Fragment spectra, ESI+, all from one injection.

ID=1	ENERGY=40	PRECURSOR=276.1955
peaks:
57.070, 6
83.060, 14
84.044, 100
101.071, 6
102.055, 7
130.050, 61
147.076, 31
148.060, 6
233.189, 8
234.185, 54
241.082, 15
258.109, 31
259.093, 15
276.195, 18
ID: Ion formula C17H26NO2+; adduct and structure open. This scan alone may not settle the call. The spectrum may be mixed. tR 584 s.

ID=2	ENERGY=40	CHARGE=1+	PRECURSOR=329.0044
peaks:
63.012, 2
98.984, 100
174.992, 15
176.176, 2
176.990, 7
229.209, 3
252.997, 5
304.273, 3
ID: Ranked ion formulas (unconfirmed): C6H11N4O8P2+, score 0.28. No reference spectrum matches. tR 585 s.

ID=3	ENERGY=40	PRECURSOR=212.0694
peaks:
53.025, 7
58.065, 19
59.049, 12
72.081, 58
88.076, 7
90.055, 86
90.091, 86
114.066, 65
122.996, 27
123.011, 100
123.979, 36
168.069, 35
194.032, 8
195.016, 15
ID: Low-mass fragments fit 90.091 C4H12NO+, 90.055 C3H8NO2+, 88.076 C4H10NO+, 72.081 C4H10N+, 59.049 C3H7O+, 58.065 C3H8N+. Ranked ion formulas (unconfirmed): C5H14N3O4S+, score 0.08. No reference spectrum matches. The spectrum may be mixed. tR 585 s.

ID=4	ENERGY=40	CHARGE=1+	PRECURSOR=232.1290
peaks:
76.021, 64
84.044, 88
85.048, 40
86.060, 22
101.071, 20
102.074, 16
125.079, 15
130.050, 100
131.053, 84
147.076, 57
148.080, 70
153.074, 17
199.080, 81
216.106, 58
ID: Best ion formula, uncertain: C9H18N3O4+. Much of the strong signal is not assigned to this ion. tR 585 s.

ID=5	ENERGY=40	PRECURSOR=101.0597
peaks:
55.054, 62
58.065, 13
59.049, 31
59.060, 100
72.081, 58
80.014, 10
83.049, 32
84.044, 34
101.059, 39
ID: Best ion formula, uncertain: C5H9O2+. The call may need more than this one scan. tR 583 s.

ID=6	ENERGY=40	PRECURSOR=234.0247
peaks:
83.049, 5
84.044, 5 (C4H6NO+)
111.044, 18
112.073, 5
132.054, 6
136.048, 100 (C4H7N3NaO+)
144.993, 30 (C4H4NO3P+•)
149.081, 6
155.070, 18
162.988, 5
173.081, 24
200.081, 5
216.014, 23 (C4H8N3NaO4P+)
217.107, 68
ID: [M+Na]+ of C4H10N3O5P; best candidate, uncertain: Phosphocreatine, CN(CC(=O)O)C(=N)NP(=O)(O)O. The spectrum may be mixed. tR 585 s.
Possible structures for C4H10N3O5P [M+Na]+ (probability): Phosphocreatine, CN(CC(=O)O)C(=N)NP(=O)(O)O: 0.53 | other: 0.47

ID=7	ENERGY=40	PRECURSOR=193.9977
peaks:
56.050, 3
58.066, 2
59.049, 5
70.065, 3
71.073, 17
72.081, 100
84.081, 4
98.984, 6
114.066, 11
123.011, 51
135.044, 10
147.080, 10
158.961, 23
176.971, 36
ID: CH10NO6P2+; most likely CH6O6P2 as [M+NH4]+. No structure assigned. The spectrum may be mixed. tR 584 s.

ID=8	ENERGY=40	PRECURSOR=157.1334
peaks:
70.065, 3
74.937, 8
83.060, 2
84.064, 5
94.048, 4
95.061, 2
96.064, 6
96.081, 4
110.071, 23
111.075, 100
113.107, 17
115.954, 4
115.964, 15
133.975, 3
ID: Best ion formula, uncertain: C8H17N2O+. This scan alone may not settle the call. Much of the strong signal is not assigned to this ion. The spectrum may be mixed. tR 584 s.

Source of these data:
Mass spectrometer: Thermo Q Exactive HF-X Orbitrap
Run type: pooled QC
Method: data-dependent MS/MS, positive mode
This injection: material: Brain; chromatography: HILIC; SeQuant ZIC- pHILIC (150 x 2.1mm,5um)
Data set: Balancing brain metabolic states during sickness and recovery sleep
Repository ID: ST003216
